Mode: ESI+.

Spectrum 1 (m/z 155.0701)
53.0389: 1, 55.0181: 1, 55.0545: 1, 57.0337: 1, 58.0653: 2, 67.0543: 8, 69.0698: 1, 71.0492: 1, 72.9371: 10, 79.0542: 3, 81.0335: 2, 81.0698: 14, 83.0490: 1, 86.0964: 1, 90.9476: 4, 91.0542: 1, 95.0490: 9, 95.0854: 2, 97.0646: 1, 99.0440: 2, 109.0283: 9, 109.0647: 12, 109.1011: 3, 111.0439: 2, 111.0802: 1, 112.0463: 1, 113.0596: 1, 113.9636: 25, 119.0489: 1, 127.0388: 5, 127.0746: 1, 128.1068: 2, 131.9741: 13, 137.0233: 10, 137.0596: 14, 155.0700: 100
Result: Ion C8H11O3+, likely [M+H]+ of C8H10O3; structure open. Elutes at 1.7 min.
Peak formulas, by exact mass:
  155.0700: C8H11O3+ precursor
  137.0596: C8H9O2+
  127.0388: C6H7O3+
  119.0489: C8H7O+
  113.0596: C6H9O2+
  111.0439: C6H7O2+
  109.0647: C7H9O+
  109.0283: C6H5O2+
  99.0440: C5H7O2+
  95.0490: C6H7O+
  91.0542: C7H7+
  83.0490: C5H7O+
  81.0698: C6H9+
  81.0335: C5H5O+
  79.0542: C6H7+
  67.0543: C5H7+
  57.0337: C3H5O+

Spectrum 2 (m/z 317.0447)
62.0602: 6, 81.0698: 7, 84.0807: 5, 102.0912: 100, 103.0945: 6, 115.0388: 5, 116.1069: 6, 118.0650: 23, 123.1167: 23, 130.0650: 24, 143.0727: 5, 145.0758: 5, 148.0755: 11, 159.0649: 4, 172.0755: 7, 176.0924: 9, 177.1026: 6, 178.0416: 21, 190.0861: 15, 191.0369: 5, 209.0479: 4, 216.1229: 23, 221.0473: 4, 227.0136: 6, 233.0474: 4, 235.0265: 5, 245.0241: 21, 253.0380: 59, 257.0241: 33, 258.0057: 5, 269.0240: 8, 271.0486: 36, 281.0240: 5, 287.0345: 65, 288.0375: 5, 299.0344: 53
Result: Ion C13H15Cl2N2O3+, likely [M+H]+ of C13H14Cl2N2O3; structure open. Elutes at 1.7 min.
Peak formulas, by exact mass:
  299.0344: C13H13Cl2N2O2+
  287.0345: C12H13Cl2N2O2+
  281.0240: C13H11Cl2N2O+
  269.0240: C12H11Cl2N2O+
  257.0241: C11H11Cl2N2O+
  245.0241: C10H11Cl2N2O+
  235.0265: C11H8ClN2O2+
  233.0474: C12H10ClN2O+
  227.0136: C10H9Cl2N2+
  221.0473: C11H10ClN2O+
  209.0479: C10H10ClN2O+
  191.0369: C10H8ClN2+
  190.0861: C11H12NO2+
  178.0416: C10H9ClN+
  177.1026: C10H13N2O+
  172.0755: C11H10NO+
  148.0755: C9H10NO+
  145.0758: C9H9N2+
  130.0650: C9H8N+
  123.1167: C9H15+
  118.0650: C8H8N+
  115.0388: C5H7O3+
  102.0912: C5H12NO+
  84.0807: C5H10N+
  81.0698: C6H9+
  62.0602: C2H8NO+

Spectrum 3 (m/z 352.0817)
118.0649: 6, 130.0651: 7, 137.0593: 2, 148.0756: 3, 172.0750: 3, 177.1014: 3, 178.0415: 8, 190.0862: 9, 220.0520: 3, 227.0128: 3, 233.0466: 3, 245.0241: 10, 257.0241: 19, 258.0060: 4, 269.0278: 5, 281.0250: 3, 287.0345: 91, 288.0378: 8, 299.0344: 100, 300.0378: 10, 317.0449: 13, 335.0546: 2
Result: Tentatively CC(=O)Nc1ccc(C(O)C(CO)NC(=O)C(Cl)Cl)cc1 (C13H16Cl2N2O4, [M+NH4]+). Elutes at 1.7 min.
Ranked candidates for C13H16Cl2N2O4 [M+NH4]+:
  CC(=O)Nc1ccc(C(O)C(CO)NC(=O)C(Cl)Cl)cc1 0.67
  CC(=O)Nc1cccc(C(O)C(CO)NC(=O)C(Cl)Cl)c1 (in silico) 0.03
  not listed 0.30
Peak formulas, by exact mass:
  317.0449: C13H15Cl2N2O3+
  299.0344: C13H13Cl2N2O2+
  287.0345: C12H13Cl2N2O2+
  257.0241: C11H11Cl2N2O+
  245.0241: C10H11Cl2N2O+
  190.0862: C11H12NO2+
  178.0415: C10H9ClN+
  130.0651: C9H8N+
  118.0649: C8H8N+

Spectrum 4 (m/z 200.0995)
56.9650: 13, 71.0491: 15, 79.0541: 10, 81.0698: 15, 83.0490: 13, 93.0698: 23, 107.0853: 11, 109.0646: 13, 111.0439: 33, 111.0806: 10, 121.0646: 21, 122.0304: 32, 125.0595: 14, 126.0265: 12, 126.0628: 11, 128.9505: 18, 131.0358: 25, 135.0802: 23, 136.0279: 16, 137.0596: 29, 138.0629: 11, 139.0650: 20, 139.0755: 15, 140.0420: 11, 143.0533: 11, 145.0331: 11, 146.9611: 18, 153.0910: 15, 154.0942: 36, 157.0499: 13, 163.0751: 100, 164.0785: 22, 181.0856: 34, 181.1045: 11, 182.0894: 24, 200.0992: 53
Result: Ion C10H15O4+, likely [M+H]+ of C10H14O4; structure open. The selected precursor is its M+1 isotope peak. Elutes at 1.7 min.

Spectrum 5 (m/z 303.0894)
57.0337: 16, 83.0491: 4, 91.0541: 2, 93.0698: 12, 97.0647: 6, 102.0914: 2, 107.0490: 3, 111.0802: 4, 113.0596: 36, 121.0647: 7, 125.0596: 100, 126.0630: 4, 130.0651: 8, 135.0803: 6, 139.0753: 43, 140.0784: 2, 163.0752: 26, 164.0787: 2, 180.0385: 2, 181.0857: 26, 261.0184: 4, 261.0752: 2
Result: Low-mass fragments fit 139.0753 C8H11O2+, 135.0803 C9H11O+, 130.0651 C9H8N+, 125.0596 C7H9O2+, 121.0647 C8H9O+, 113.0596 C6H9O2+, 97.0647 C6H9O+, 93.0698 C7H9+, 57.0337 C3H5O+. Tentative formulas, best first: C13H19O6S+ (83% of fragment height); C16H16ClN2O2+ (80% of fragment height). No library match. Elutes at 1.8 min.

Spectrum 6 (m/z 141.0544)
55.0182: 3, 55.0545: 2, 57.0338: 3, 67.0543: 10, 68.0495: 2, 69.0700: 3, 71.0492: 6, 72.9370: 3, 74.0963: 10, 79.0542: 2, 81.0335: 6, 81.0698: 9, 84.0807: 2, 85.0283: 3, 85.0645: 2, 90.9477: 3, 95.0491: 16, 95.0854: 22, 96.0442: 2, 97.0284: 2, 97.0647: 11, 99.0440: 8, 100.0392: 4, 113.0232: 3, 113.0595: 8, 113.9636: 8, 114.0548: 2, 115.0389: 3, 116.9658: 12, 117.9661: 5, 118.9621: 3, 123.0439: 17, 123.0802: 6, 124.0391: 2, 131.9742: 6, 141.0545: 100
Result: Ion C7H9O3+, likely [M+H]+ of C7H8O3; structure open. Elutes at 1.8 min.
Peak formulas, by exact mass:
  141.0545: C7H9O3+ precursor
  123.0439: C7H7O2+
  115.0389: C5H7O3+
  113.0595: C6H9O2+
  113.0232: C5H5O3+
  99.0440: C5H7O2+
  97.0647: C6H9O+
  97.0284: C5H5O2+
  95.0491: C6H7O+
  85.0645: C5H9O+
  85.0283: C4H5O2+
  81.0335: C5H5O+
  79.0542: C6H7+
  71.0492: C4H7O+
  69.0700: C5H9+
  67.0543: C5H7+
  57.0338: C3H5O+
  55.0545: C4H7+
  55.0182: C3H3O+

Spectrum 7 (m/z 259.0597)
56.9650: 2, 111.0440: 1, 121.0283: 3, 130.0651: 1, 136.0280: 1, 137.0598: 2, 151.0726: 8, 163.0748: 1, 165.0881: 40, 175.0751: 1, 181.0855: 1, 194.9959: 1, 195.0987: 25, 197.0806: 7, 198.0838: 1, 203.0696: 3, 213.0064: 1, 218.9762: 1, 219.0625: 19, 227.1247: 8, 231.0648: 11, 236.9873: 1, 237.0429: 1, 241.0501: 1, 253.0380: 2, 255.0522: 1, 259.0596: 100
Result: Ion formula C14H11O5+; adduct and structure open. This scan alone may not settle the call. Elutes at 1.7 min.

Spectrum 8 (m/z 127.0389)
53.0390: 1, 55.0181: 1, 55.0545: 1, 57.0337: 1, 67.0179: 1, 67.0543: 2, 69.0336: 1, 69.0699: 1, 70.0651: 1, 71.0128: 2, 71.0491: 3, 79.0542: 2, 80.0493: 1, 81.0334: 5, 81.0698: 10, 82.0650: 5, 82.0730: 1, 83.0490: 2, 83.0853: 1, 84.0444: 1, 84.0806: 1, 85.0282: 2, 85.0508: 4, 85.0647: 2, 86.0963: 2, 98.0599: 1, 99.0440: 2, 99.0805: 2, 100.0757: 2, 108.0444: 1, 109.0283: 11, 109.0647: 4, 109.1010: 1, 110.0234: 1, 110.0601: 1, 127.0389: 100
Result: Precursor loses H2O to 109.0283, CO to 99.0440, C2H2O to 85.0282, CH2O2 to 81.0334. Low-mass fragments fit 109.0283 C6H5O2+, 99.0440 C5H7O2+, 85.0282 C4H5O2+, 83.0490 C5H7O+, 81.0334 C5H5O+, 79.0542 C6H7+, 71.0491 C4H7O+, 71.0128 C3H3O2+, 69.0336 C4H5O+, 67.0543 C5H7+, 67.0179 C4H3O+, 57.0337 C3H5O+, 55.0545 C4H7+, 55.0181 C3H3O+, 53.0390 C4H5+. No confident formula. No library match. Elutes at 1.7 min.

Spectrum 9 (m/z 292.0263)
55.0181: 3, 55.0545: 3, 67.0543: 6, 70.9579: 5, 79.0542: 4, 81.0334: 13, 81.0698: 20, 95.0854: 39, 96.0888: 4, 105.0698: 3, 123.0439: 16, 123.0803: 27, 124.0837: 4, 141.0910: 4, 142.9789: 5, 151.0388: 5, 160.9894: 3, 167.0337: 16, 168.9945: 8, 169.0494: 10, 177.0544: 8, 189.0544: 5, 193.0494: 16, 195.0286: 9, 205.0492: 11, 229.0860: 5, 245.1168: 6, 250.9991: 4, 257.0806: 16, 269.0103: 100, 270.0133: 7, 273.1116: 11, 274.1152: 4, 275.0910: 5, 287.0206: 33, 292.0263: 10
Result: Probably not a sample metabolite as such: calcium adduct ion, CaC9H15NO5Cl+. Elutes at 1.7 min.

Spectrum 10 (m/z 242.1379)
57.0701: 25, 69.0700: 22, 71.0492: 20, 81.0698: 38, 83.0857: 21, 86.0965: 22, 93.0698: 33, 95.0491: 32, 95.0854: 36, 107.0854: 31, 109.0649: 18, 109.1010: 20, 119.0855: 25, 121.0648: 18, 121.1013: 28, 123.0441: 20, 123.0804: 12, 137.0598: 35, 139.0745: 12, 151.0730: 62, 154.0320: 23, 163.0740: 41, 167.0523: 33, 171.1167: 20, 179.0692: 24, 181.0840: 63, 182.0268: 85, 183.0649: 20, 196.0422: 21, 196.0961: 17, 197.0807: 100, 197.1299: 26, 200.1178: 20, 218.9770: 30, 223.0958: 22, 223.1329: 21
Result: Best ion formula, uncertain: C12H20NO4+. This scan alone may not settle the call. Elutes at 1.8 min.
Peak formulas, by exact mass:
  197.0807: C10H13O4+
  196.0961: C10H14NO3+
  183.0649: C9H11O4+
  179.0692: C10H11O3+
  139.0745: C8H11O2+
  137.0598: C8H9O2+
  123.0804: C8H11O+
  123.0441: C7H7O2+
  121.1013: C9H13+
  121.0648: C8H9O+
  119.0855: C9H11+
  109.1010: C8H13+
  109.0649: C7H9O+
  107.0854: C8H11+
  95.0854: C7H11+
  95.0491: C6H7O+
  93.0698: C7H9+
  86.0965: C5H12N+
  83.0857: C6H11+
  81.0698: C6H9+
  71.0492: C4H7O+
  69.0700: C5H9+
  57.0701: C4H9+

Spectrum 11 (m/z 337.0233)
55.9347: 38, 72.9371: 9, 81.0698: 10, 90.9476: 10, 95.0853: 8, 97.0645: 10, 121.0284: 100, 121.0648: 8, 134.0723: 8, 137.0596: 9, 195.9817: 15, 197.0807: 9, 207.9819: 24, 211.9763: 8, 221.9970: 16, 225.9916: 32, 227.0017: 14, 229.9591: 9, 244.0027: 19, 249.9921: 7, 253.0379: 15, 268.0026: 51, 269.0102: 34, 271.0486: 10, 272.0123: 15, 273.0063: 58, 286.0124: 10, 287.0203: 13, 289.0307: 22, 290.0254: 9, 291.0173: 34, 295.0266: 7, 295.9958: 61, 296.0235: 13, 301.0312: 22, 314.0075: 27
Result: Probably not a sample metabolite as such: iron adduct ion, FeC13H15NO6+. Elutes at 1.9 min.

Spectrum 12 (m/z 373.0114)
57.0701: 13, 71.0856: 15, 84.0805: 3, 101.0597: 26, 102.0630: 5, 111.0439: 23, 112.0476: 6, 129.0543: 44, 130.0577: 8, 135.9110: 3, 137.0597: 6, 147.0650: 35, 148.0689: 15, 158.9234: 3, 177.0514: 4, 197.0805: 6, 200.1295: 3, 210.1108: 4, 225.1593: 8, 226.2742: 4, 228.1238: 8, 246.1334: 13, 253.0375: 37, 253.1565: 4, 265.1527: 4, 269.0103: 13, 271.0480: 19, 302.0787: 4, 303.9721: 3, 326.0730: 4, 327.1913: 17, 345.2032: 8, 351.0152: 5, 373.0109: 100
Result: Low-mass fragments fit 147.0650 C6H11O4+, 137.0597 C8H9O2+, 129.0543 C6H9O3+, 111.0439 C6H7O2+, 101.0597 C5H9O2+, 84.0805 C5H10N+, 71.0856 C5H11+, 57.0701 C4H9+. No confident formula. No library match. Elutes at 1.8 min.

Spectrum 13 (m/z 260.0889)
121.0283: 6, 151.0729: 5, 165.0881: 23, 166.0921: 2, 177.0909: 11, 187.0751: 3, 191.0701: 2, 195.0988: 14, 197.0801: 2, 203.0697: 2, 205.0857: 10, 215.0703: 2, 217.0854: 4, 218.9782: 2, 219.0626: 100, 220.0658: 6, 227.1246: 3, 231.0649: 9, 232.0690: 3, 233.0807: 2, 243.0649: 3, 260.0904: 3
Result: Best ion formula, uncertain: C12H15NNaO4+. This scan alone may not settle the call. Elutes at 1.7 min.
Ranked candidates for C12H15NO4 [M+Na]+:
  2-[(4-propoxybenzoyl)amino]acetic acid, CCCOc1ccc(C(=O)NCC(=O)O)cc1 0.06
  CCOC(=O)CNC(=O)c1ccc(OC)cc1 0.06
  2-[(4-propan-2-yloxybenzoyl)amino]acetic acid, CC(C)Oc1ccc(C(=O)NCC(=O)O)cc1 0.03
  not listed 0.85
Peak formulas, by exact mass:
  260.0904: C12H15NNaO4+ precursor
  219.0626: C10H12NaO4+
  205.0857: C12H13O3+
  177.0909: C11H13O2+
  151.0729: C7H12NaO2+
  121.0283: C7H5O2+

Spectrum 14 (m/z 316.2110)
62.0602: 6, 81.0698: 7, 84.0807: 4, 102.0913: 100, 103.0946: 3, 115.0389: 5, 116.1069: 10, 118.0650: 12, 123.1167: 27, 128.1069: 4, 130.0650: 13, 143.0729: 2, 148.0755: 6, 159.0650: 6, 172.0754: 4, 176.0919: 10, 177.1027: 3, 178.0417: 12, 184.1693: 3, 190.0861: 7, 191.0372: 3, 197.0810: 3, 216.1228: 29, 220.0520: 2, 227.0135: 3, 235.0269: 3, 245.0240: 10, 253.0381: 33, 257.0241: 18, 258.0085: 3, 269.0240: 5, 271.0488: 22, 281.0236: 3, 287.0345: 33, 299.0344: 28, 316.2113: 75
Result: Tentatively COC(=O)CCC(=O)OCCN1C(C)(C)CC(O)CC1(C)C or a related isomer (C16H29NO5, [M+H]+). Elutes at 1.7 min.
Ranked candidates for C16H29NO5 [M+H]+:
  COC(=O)CCC(=O)OCCN1C(C)(C)CC(O)CC1(C)C 0.12
  C=C(CC(=O)OC)OOCCN1C(C)(C)CC(O)CC1(C)C 0.03
  not listed 0.85
Peak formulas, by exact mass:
  316.2113: C16H30NO5+ precursor
  216.1228: C10H18NO4+
  176.0919: C7H14NO4+
  159.0650: C7H11O4+
  148.0755: C9H10NO+
  130.0650: C9H8N+
  123.1167: C9H15+
  118.0650: C8H8N+
  116.1069: C6H14NO+
  115.0389: C5H7O3+
  102.0913: C5H12NO+
  84.0807: C5H10N+
  81.0698: C6H9+
  62.0602: C2H8NO+

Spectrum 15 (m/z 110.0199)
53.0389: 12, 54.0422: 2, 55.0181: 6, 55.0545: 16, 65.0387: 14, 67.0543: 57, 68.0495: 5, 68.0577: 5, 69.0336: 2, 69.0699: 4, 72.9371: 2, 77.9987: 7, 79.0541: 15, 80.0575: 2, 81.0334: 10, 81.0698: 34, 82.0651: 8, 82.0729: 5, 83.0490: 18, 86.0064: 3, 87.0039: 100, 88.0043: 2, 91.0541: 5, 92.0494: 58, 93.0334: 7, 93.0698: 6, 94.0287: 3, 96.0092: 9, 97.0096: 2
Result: Low-mass fragments fit 65.0387 C5H5+, 55.0181 C3H3O+. No confident formula. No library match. Elutes at 1.9 min.

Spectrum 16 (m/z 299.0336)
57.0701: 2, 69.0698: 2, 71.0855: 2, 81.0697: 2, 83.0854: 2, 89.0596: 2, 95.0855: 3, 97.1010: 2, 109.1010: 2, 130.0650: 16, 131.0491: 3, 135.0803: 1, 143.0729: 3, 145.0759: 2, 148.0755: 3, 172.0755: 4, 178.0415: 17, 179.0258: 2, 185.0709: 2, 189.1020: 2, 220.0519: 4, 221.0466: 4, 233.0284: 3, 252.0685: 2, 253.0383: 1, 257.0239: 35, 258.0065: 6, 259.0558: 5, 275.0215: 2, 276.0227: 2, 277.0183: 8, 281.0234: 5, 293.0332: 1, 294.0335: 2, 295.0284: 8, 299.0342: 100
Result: Ion C13H13Cl2N2O2+, likely [M+H]+ of C13H12Cl2N2O2; structure open. Elutes at 1.7 min.
Peak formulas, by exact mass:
  299.0342: C13H13Cl2N2O2+ precursor
  281.0234: C13H11Cl2N2O+
  257.0239: C11H11Cl2N2O+
  221.0466: C11H10ClN2O+
  220.0519: C12H11ClNO+
  189.1020: C11H13N2O+
  185.0709: C11H9N2O+
  179.0258: C10H8ClO+
  178.0415: C10H9ClN+
  172.0755: C11H10NO+
  148.0755: C9H10NO+
  145.0759: C9H9N2+
  131.0491: C9H7O+
  130.0650: C9H8N+
  95.0855: C7H11+
  83.0854: C6H11+
  81.0697: C6H9+
  71.0855: C5H11+
  69.0698: C5H9+
  57.0701: C4H9+

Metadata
Species: Alternaria
Instrument: Q Exactive
Study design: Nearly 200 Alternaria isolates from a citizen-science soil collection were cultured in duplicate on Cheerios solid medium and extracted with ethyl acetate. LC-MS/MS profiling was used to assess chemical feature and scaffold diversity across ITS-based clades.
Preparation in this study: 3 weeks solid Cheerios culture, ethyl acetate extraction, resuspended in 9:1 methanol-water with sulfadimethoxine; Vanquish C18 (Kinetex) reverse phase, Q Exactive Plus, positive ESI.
Material: fungal culture extract
Method: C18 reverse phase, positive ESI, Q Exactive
Time: 3 weeks
Extract: ethyl acetate
Project: Chemical and Genetic Fungal Diversity
